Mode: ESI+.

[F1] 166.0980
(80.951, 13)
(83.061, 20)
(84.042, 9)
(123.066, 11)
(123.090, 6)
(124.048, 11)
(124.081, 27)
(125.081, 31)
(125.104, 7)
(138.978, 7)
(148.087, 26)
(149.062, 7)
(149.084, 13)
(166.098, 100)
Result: The ion is C8H12N3O+. A better scan would help confirm this. Retention time: 14.2 min.

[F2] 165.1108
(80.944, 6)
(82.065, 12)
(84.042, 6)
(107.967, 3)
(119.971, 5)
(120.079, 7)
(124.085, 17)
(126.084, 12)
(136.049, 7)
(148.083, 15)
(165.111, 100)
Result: Mass differences fit NH3 to 148.083. Fragments with one fitting formula: 82.065 C5H8N+. No formula scored well. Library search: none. Retention time: 14.3 min.

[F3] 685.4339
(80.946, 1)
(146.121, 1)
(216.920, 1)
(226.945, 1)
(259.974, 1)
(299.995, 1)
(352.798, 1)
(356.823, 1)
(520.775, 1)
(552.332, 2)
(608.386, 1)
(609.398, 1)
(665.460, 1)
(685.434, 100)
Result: The ion is C42H63NaO4P+. This ion alone may not settle the call. Retention time: 14.3 min.

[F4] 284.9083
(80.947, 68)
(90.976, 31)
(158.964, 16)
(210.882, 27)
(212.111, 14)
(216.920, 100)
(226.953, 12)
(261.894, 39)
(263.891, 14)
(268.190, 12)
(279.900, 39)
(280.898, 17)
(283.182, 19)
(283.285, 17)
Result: Best ion formula, uncertain: C8HN2O4S3+. Some main peaks are unassigned, so the spectrum may be mixed. Retention time: 14.4 min.

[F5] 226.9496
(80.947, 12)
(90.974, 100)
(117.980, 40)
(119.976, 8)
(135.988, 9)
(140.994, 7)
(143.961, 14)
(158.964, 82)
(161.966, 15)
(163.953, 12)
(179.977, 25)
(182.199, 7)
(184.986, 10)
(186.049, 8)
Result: Reads as inorganic or metal-containing ion. A better scan would help confirm this. Retention time: 14.4 min.

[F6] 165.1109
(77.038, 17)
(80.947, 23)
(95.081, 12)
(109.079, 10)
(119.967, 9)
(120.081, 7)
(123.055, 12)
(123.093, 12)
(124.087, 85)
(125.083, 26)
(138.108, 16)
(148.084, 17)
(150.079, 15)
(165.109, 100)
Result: Best ion formula, uncertain: C6H14N4Na+. This spectrum alone may not be enough to confirm it. Retention time: 14.4 min.

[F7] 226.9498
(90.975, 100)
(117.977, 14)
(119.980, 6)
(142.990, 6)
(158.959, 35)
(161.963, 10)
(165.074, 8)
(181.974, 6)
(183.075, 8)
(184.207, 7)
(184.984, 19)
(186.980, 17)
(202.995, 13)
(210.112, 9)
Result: Reads as inorganic or metal-containing ion. A better scan would help confirm this. Retention time: 14.4 min.

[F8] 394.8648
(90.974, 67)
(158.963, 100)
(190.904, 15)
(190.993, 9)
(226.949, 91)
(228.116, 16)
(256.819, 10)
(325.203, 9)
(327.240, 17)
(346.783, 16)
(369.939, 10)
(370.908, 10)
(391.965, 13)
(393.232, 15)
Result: Reads as inorganic or metal-containing ion. Retention time: 14.4 min.

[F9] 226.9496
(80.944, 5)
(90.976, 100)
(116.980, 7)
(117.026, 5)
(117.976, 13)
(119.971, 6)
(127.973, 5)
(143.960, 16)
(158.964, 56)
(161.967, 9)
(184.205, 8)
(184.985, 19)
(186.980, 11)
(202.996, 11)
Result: Reads as inorganic or metal-containing ion. Retention time: 14.4 min.

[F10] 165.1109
(80.949, 9)
(83.059, 23)
(84.043, 7)
(124.085, 69) [C4H11N3Na+ (C2H3N lost)]
(125.078, 6)
(126.078, 9)
(126.125, 8)
(137.064, 6)
(138.062, 7)
(147.046, 10)
(147.089, 7)
(148.084, 32) [C6H11N3Na+ (NH3 lost)]
(149.069, 8)
(165.110, 100) [C6H14N4Na+ precursor]
Result: Best ion formula, uncertain: C6H14N4Na+. This spectrum alone may not be enough to confirm it. Retention time: 14.4 min.

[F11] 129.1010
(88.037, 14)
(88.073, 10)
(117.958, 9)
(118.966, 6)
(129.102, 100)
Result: The ion is C6H13N2O+. A better scan would help confirm this. Retention time: 14.5 min.

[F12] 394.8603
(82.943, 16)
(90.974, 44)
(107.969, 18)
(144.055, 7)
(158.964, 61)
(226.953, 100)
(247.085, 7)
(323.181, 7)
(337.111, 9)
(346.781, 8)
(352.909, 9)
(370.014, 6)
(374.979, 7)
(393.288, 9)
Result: Reads as inorganic or metal-containing ion. Retention time: 14.5 min.

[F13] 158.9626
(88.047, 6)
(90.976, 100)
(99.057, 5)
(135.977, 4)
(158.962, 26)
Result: Probably not a sample metabolite as such: salt cluster ion, C2H2O4Na3+. A better scan would help confirm this. Retention time: 14.5 min.

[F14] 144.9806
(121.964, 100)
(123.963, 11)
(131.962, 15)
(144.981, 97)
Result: Reads as inorganic or metal-containing ion. Retention time: 14.5 min.

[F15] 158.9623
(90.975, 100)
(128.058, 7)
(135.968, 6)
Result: Probably not a sample metabolite as such: salt cluster ion, C2H2O4Na3+. A better scan would help confirm this. Retention time: 14.5 min.

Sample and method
Sample origin: Citrus sinensis
Instrument: maXis 4G
Preparation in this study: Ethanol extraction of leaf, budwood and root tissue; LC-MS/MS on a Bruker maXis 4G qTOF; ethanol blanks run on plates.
This injection: genotype: rootstock Swingle; setting: orchard grove; extract: ethanol; disease rating: 3; strain: Valencia scion; material: Budwood
Title: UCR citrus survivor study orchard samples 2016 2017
